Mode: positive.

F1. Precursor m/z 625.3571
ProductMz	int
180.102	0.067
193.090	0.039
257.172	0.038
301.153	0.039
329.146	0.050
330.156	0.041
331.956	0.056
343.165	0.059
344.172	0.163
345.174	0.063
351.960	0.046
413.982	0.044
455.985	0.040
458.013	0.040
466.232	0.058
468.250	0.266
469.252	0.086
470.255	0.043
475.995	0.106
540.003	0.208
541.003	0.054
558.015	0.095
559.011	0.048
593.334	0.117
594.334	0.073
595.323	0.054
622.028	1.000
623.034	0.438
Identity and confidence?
Ion formula C34H49N4O7+; adduct and structure open. A better scan would help confirm this. Some main peaks are unassigned, so the spectrum may be mixed. Retention 5.4 min.

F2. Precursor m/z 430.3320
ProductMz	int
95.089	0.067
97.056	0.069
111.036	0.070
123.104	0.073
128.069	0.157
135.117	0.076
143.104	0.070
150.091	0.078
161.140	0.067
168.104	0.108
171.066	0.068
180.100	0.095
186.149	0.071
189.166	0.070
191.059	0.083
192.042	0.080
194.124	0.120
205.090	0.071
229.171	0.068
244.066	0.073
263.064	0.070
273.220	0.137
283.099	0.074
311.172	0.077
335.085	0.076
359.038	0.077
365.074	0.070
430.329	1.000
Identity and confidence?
Ion formula probably C27H44NO3+. Retention 5.5 min.

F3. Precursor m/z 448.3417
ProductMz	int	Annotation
107.105	0.118
110.061	0.195	C6H8NO+
115.035	0.102
128.070	0.343	C6H10NO2+
130.085	0.117	C6H12NO2+
131.090	0.133
132.081	0.143	C9H10N+
140.107	0.138	C8H14NO+
142.093	0.121
147.114	0.210
156.100	0.163
161.136	0.109
167.104	0.114
180.082	0.216	C13H10N+
180.110	0.129
190.051	0.105	C10H8NO3+
213.170	0.126
217.191	0.108
223.082	0.109
235.096	0.148	C13H15O4+
255.213	0.129	C19H27+
272.212	0.130
277.206	0.112
311.997	0.117
399.269	0.105
428.318	1.000
429.319	0.394
430.331	0.422	C27H44NO3+ loss of H2O
What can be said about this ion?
Ion formula probably C27H46NO4+. Retention 5.5 min.
Structure candidates for C27H45NO4 [M+H]+, most likely first: Isoesculeogenin A, CC1C2C(CC3C4CCC5CC(O)CCC5(C)C4CCC32C)OC12NCC(CO)CC2O 14% | Esculeogenin B, CC1C2NCC(CO)CC2(O)OC2CC3C4CCC5CC(O)CCC5(C)C4CCC3(C)C21 5% | CC1CNC(C(C)C2C(O)CC3C4CCC5C(=O)C(O)CCC5(C)C4CCC32C)C(O)C1 3% | not listed 78%

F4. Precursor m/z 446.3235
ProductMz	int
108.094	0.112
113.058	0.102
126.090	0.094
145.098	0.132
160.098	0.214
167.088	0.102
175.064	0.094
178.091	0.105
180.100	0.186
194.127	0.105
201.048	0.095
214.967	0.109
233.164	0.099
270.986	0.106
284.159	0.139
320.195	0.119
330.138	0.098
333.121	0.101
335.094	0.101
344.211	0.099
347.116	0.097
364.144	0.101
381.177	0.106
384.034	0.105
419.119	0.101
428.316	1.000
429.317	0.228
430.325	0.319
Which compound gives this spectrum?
Ion formula probably C27H44NO4+. A better scan would help confirm this. Some main peaks are unassigned, so the spectrum may be mixed. Retention 5.6 min.

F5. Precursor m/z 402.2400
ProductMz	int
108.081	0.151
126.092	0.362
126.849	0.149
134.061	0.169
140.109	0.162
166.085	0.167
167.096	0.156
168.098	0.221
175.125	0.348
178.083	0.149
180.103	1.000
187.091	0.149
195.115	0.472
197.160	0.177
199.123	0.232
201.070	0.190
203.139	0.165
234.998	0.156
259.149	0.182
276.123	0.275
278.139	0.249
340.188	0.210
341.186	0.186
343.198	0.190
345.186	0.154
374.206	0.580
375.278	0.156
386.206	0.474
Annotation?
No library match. Formula candidates: C22H32N3O4+, score 0.09. Neutral losses: C2H4 to 374.206. Retention 5.6 min.

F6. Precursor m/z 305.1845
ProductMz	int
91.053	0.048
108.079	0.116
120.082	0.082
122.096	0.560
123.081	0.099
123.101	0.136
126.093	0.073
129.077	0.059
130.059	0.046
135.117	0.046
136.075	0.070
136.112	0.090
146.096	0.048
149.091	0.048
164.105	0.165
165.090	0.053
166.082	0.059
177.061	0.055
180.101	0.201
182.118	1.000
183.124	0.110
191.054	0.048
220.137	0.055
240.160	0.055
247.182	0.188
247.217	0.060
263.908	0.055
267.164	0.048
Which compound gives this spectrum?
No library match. Formula candidates: C17H25N2O3+, score 0.41. Small ions: 126.093 C7H12NO+. Retention 5.7 min.

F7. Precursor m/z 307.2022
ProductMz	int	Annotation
105.069	0.041	C8H9+
107.072	0.034
108.080	0.053	C7H10N+
109.086	0.045
110.097	0.028
119.084	0.027
122.096	0.838	C8H12N+
123.100	0.083
126.091	0.050	C7H12NO+
136.111	0.036
164.107	0.185	C10H14NO+
165.093	0.030
180.102	0.039
182.118	1.000	C10H16NO2+
183.121	0.145
247.181	0.165	C15H23N2O+ loss of C2H4O2
248.184	0.023
What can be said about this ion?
Ion formula probably C17H27N2O3+. Retention 5.7 min.

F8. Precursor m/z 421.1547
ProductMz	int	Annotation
152.065	0.071
153.068	0.115	C12H9+
163.096	0.071	C8H11N4+
169.056	0.082
171.055	0.083
180.082	0.221	C13H10N+
191.081	0.074
192.079	0.177	C14H10N+
205.080	0.089	C13H14Cl+
206.083	0.159
207.090	1.000	C14H11N2+
232.112	0.089	C17H14N+
235.096	0.102	C14H11N4+ (piece *Cc1ccc(-c2ccccc2-c2nn[nH]n2)cc1)
256.087	0.091
258.098	0.121
259.158	0.070	C14H19N4O+
260.119	0.072
267.168	0.077
292.074	0.090
295.152	0.214
298.153	0.067
307.181	0.070
322.133	0.127
345.186	0.110	C20H21N6+ loss of C2HClO
346.099	0.149
369.245	0.074
375.140	0.069
385.926	0.073
Identity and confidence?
Likely Losartan Carboxaldehyde, CCCCc1nc(Cl)c(C=O)n1Cc1ccc(-c2ccccc2-c2nn[nH]n2)cc1 (C22H21ClN6O, [M+H]+). Class: Azoles. Retention 5.8 min.
Structure candidates for C22H21ClN6O [M+H]+, most likely first: Losartan Carboxaldehyde, CCCCc1nc(Cl)c(C=O)n1Cc1ccc(-c2ccccc2-c2nn[nH]n2)cc1 79% | not listed 21%

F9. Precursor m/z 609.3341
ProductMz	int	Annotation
51.938	0.093
120.082	0.105	C8H10N+
133.066	0.204	C9H9O+
155.073	0.091
159.067	0.111	C8H7N4+
164.075	0.244
166.082	0.171	C4H12N3O4+
180.102	1.000	C10H14NO2+
191.123	0.102
270.992	0.097
287.137	0.114
289.156	0.099
295.122	0.096
301.153	0.240
302.105	0.108
302.159	0.094
303.168	0.356
305.184	0.174
319.162	0.109
351.157	0.099
355.412	0.094
382.008	0.093
407.106	0.096
417.180	0.103
484.261	0.141	C30H34N3O3+
495.063	0.117
527.674	0.114
555.276	0.100	C29H39N4O7+ loss of C4H6
Which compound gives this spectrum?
Ion formula probably C33H45N4O7+. A better scan would help confirm this. Retention 5.9 min.
Structure candidates for C33H44N4O7 [M+H]+, most likely first: CCC1=C(C)C(Cc2[nH]c(Cc3[nH]c(CC4NC(=O)C(C)=C4CCO)c(C)c3CCC(=O)O)c(CCC(=O)O)c2C)NC1=O 16% | not listed 84%

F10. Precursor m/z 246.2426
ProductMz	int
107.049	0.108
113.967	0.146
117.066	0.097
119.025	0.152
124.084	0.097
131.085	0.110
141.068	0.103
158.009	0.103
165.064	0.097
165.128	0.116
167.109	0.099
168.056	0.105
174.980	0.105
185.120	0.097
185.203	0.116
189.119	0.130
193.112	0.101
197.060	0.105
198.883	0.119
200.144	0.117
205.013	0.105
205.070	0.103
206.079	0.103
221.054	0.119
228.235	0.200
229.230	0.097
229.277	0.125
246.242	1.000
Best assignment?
Ion formula probably C14H32NO2+. Some main peaks are unassigned, so the spectrum may be mixed. Retention 5.9 min.

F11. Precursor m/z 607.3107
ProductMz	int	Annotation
97.030	0.082	C5H5O2+
112.151	0.088
124.076	0.183	C7H10NO+
134.075	0.088
136.077	0.109	C8H10NO+
164.068	0.139
180.103	1.000	C10H14NO2+
181.107	0.201
183.081	0.083	C13H11O+
204.089	0.082
227.109	0.088	C15H15O2+
262.103	0.082	C9H16N3O6+
290.113	0.105	C14H16N3O4+
303.174	0.261
304.172	0.144
305.187	0.085
317.156	0.093
347.112	0.084
357.141	0.083
359.256	0.088
377.166	0.082	C19H25N2O6+
424.192	0.103
470.269	0.097
482.231	0.087
497.707	0.083
513.893	0.101
556.682	0.084
593.322	0.093
What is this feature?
Likely formula C33H42N4O7 ([M+H]+, ion C33H43N4O7+). Class: Tetrapyrroles and derivatives. A better scan would help confirm this. Retention 6.0 min.

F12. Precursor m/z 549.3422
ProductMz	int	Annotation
227.155	0.024
299.176	0.563
300.183	1.000
301.188	0.330
302.190	0.035
424.260	0.303
425.266	0.258	C27H37O4+
426.274	0.177	C25H36N3O3+
427.275	0.035
549.344	0.421	C32H45N4O4+ precursor
What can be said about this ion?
Likely formula C32H44N4O4 ([M+H]+, ion C32H45N4O4+). Class: Tetrapyrroles and derivatives. A better scan would help confirm this. Retention 6.0 min.

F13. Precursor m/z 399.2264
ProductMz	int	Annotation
107.048	0.219	C7H7O+
108.053	0.102
108.080	0.270	C7H10N+
126.094	0.068
132.076	0.042
150.091	0.233	C9H12NO+
151.096	0.067
166.086	0.077	C9H12NO2+
168.102	1.000	C9H14NO2+
169.109	0.096
172.026	0.047
180.073	0.040
180.100	0.098
181.101	0.039
201.129	0.042	C14H17O+
221.104	0.042
223.130	0.040	C13H19O3+
233.168	0.054
252.126	0.046
255.050	0.040
264.129	0.046
272.126	0.052	C16H18NO3+
274.144	0.249	C16H20NO3+
275.178	0.164
282.117	0.046
293.187	0.141
300.150	0.040
376.081	0.040
What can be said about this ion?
Likely formula C23H30N2O4 ([M+H]+, ion C23H31N2O4+). Retention 6.1 min.

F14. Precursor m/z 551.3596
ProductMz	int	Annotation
126.092	0.041	C7H12NO+
136.113	0.022
166.087	0.038
180.103	0.025
300.184	0.041
301.192	0.695
302.194	0.099
426.276	1.000
427.279	0.309
428.284	0.037
551.359	0.530	C32H47N4O4+ precursor
What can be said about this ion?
Ion formula probably C32H47N4O4+. Retention 6.1 min.

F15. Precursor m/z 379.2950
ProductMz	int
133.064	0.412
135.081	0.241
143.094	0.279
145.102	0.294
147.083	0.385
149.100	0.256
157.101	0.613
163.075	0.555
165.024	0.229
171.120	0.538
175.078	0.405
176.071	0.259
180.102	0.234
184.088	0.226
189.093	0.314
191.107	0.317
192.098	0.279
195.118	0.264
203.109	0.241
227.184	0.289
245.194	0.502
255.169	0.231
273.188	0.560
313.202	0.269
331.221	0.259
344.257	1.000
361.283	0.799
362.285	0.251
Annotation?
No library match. Formula candidates: C22H39N2O3+, score 0.76. If right, neutral C22H38N2O3, [M+H]+. Assuming C22H39N2O3+: main product ions: 361.283 C22H37N2O2+, 344.257 C22H34NO2+, 255.169 C13H23N2O3+, 203.109 C13H15O2+, 195.118 C15H15+, 191.107 C12H15O2+, 189.093 C12H13O2+, 180.102 C10H14NO2+, 176.071 C10H10NO2+, 163.075 C10H11O2+, 157.101 C12H13+, 145.102 C11H13+, 135.081 C9H11O+, 133.064 C9H9O+. Neutral losses: H2O to 361.283, H2O + NH3 to 344.257. Retention 6.4 min.

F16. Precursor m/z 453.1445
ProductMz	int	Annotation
168.081	0.120	C12H10N+
169.066	0.029
177.070	0.021
178.066	0.073	C13H8N+
193.076	0.024
194.073	0.319
195.091	0.138
196.076	0.295	C13H10NO+
197.079	0.040
203.057	0.023
205.076	0.178
206.061	0.140	C14H8NO+
207.066	0.056
208.063	0.052
221.070	0.029
222.079	0.108
223.088	1.000
224.090	0.156
251.093	0.350
252.097	0.068
Annotation?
Tentatively CCCCc1nc(Cl)c(C(=O)O)n1Cc1ccc(-c2ccc(O)cc2-c2nn[nH]n2)cc1 or a related isomer (C22H21ClN6O3, [M+H]+). Class: Benzene and substituted derivatives. Retention 6.5 min.
Structure candidates for C22H21ClN6O3 [M+H]+, most likely first: CCCCc1nc(Cl)c(C(=O)O)n1Cc1ccc(-c2ccccc2-c2nn[nH]n2)c(O)c1 (in silico) 9% | CCCCc1nc(Cl)c(C(=O)O)n1Cc1ccc(-c2ccc(O)cc2-c2nn[nH]n2)cc1 8% | CCCCc1nc(Cl)c(C(=O)O)n1Cc1ccc(-c2cc(O)ccc2-c2nn[nH]n2)cc1 (in silico) 4% | not listed 79%

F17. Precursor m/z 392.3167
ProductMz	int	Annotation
105.070	0.133	C8H9+
107.084	0.178	C8H11+
109.101	0.298	C8H13+
119.085	0.204	C9H11+
121.102	0.262	C9H13+
133.101	0.174	C10H13+
135.117	0.229	C10H15+
147.116	0.300	C11H15+
149.133	0.294	C11H17+
159.116	0.185	C12H15+
161.132	0.313	C12H17+
163.149	0.207	C12H19+
175.149	0.211	C13H19+
193.124	0.118	C12H17O2+
195.139	0.191	C12H19O2+
201.165	0.174	C15H21+
207.137	0.127	C13H19O2+
215.179	0.246	C16H23+
221.154	0.166	C14H21O2+
229.158	0.139
247.170	0.227	C16H23O2+
261.186	0.278	C17H25O2+
263.201	0.139	C17H27O2+
275.199	0.202	C18H27O2+
311.274	0.120	C23H35+ loss of CH7NO3
357.279	1.000	C24H37O2+ loss of H2O + NH3
358.281	0.159
374.305	0.483	C24H40NO2+ loss of H2O
Identity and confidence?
Ion formula probably C24H42NO3+. A better scan would help confirm this. Retention 6.5 min.

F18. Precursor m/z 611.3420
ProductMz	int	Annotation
108.079	0.130
150.091	0.291	C9H12NO+
168.102	0.909	C9H14NO2+
168.925	0.080
169.104	0.153
180.102	1.000	C10H14NO2+
181.108	0.265
194.124	0.079
233.163	0.088
275.174	0.283
276.175	0.119
276.908	0.092
287.139	0.215	C16H19N2O3+
289.170	0.078	C20H21N2+
293.185	0.377
294.185	0.176	C20H24NO+
301.160	0.163	C22H21O+
305.153	0.223
318.127	0.079
345.180	0.134
352.093	0.081	C18H14N3O5+
391.821	0.083
404.018	0.082
417.009	0.082
430.195	0.104	C22H28N3O6+
469.175	0.092	C23H25N4O7+
591.328	0.081
611.338	0.092	C33H47N4O7+ precursor
Annotation?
Likely formula C33H46N4O7 ([M+H]+, ion C33H47N4O7+). Class: Tetrapyrroles and derivatives. A better scan would help confirm this. Retention 6.5 min.

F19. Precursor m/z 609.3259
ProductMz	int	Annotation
122.070	0.112	C6H8N3+
125.057	0.112	C2H9N2O4+
152.145	0.104	C10H18N+
180.103	0.631	C10H14NO2+
181.107	0.224
239.129	0.112
255.133	0.104
271.107	0.103	C15H15N2O3+
287.102	0.103
287.137	0.138
288.139	0.127	C20H18NO+
293.191	0.152	C21H25O+
300.019	0.106
301.155	1.000
302.156	0.312
303.162	0.135
303.198	0.112
305.147	0.404
305.182	0.143	C12H25N4O5+
315.048	0.103
315.204	0.120
332.114	0.130
379.163	0.109
381.165	0.114
424.180	0.112	C24H26NO6+
487.218	0.106	C24H31N4O7+
517.121	0.104
593.329	0.104
Which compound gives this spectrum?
Ion formula probably C33H45N4O7+. The call may need more than this one scan. Retention 6.6 min.

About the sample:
Organism: Homo sapiens
MS platform: maXis
Study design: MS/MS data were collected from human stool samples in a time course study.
Material: stool
Method: maXis instrument, MS/MS
Project: Human Stool Study from Human Stool
